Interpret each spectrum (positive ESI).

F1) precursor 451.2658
70.065 / 57 C4H8N+
72.081 / 27 C4H10N+
84.081 / 41 C5H10N+
86.097 / 100 C5H12N+
102.055 / 29 C4H8NO2+
129.102 / 46 C6H13N2O+
131.082 / 53 C5H11N2O2+
132.102 / 34 C6H14NO2+
136.076 / 25 C8H10NO+
155.082 / 41 C7H11N2O2+
159.077 / 50 C6H11N2O3+
173.092 / 39 C7H13N2O3+
183.077 / 34 C8H11N2O3+
451.265 / 44 precursor
Call: Tentatively Ile-Arg-Tyr, CCC(C)C(N)C(=O)NC(CCCN=C(N)N)C(=O)NC(Cc1ccc(O)cc1)C(=O)O or a related isomer (C21H34N6O5, [M+H]+). RT = 1.5 min

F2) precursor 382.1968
70.065 / 74 C4H8N+
72.081 / 100 C4H10N+
74.060 / 34 C3H8NO+
84.081 / 51 C5H10N+
86.097 / 51 C5H12N+
110.072 / 28 C5H8N3+
120.081 / 62 C8H10N+
128.107 / 39 C7H14NO+
129.102 / 36 C6H13N2O+
136.076 / 35 C8H10NO+
166.086 / 43 C9H12NO2+
173.129 / 46 C8H17N2O2+
182.082 / 21 C9H12NO3+
201.124 / 41 C9H17N2O3+
Call: Tentatively Val-Thr-Tyr, CC(C)C(N)C(=O)NC(C(=O)NC(Cc1ccc(O)cc1)C(=O)O)C(C)O or a related isomer (C18H27N3O6, [M+H]+). RT = 1.4 min.
Chance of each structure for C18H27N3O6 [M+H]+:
  Val-Thr-Tyr, CC(C)C(N)C(=O)NC(C(=O)NC(Cc1ccc(O)cc1)C(=O)O)C(C)O (0.10)
  Thr-Val-Tyr, CC(C)C(NC(=O)C(N)C(C)O)C(=O)NC(Cc1ccc(O)cc1)C(=O)O (0.05)
  other (0.85)

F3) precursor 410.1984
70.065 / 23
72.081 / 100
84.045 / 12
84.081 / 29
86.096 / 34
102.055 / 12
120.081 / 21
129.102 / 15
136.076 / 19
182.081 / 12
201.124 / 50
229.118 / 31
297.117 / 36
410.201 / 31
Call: Low-mass fragments fit 136.076 C8H10NO+, 129.102 C6H13N2O+, 120.081 C8H10N+, 102.055 C4H8NO2+, 86.096 C5H12N+, 84.081 C5H10N+, 84.045 C4H6NO+, 72.081 C4H10N+, 70.065 C4H8N+. Often a marker: 136.076 (tyrosine immonium), 120.081 (phenylalanine immonium), 86.096 (leucine or isoleucine immonium); isomers are possible. RT = 1.4 min

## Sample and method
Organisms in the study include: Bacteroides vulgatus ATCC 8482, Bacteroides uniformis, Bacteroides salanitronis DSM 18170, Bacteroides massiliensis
MS platform: Q Exactive
Preparation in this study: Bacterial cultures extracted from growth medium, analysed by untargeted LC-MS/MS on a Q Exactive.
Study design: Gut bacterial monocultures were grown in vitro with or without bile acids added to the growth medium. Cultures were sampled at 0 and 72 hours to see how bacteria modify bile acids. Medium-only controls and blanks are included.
Strain: G000010185 | Finegoldia magna AO29
Time: 0 h
Material: bacterial culture
Treatment: no bile acids (control)
Dataset: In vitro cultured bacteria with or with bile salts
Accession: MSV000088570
